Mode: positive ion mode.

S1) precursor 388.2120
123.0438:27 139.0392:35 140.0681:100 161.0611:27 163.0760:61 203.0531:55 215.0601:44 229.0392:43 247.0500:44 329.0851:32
Best ion formula, uncertain: C22H30NO5+. This scan alone may not settle the call. RT 1.1 min.

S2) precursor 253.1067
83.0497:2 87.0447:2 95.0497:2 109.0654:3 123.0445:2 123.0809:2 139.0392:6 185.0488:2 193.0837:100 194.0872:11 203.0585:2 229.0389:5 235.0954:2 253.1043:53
Best ion formula, uncertain: C11H18NaO5+. RT 1.1 min.
Peak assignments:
  m/z 253.1043 precursor
  m/z 193.0837 C9H14NaO3+ (loss of C2H4O2)
  m/z 139.0392 C7H7O3+

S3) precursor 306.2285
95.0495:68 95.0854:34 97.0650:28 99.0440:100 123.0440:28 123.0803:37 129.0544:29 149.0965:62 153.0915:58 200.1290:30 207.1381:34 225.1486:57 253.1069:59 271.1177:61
Best ion formula, uncertain: C15H32NO5+. This ion alone may not settle the call. RT 1.2 min.
Peak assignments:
  m/z 225.1486 C13H21O3+ (loss of C2H11NO2)
  m/z 207.1381 C13H19O2+ (loss of C2H13NO3)
  m/z 153.0915 C9H13O2+
  m/z 149.0965 C10H13O+
  m/z 129.0544 C6H9O3+
  m/z 123.0440 C7H7O2+
  m/z 99.0440 C5H7O2+
  m/z 97.0650 C6H9O+
  m/z 95.0854 C7H11+
  m/z 95.0495 C6H7O+

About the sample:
Sample origin: Homo sapiens
Instrument: Q Exactive
Study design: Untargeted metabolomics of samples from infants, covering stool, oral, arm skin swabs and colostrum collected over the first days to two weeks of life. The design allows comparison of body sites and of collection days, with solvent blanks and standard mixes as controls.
Time: day 2
Extract: ethanol-water (9:1)
Method: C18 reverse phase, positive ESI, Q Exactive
Material: oral cavity swab
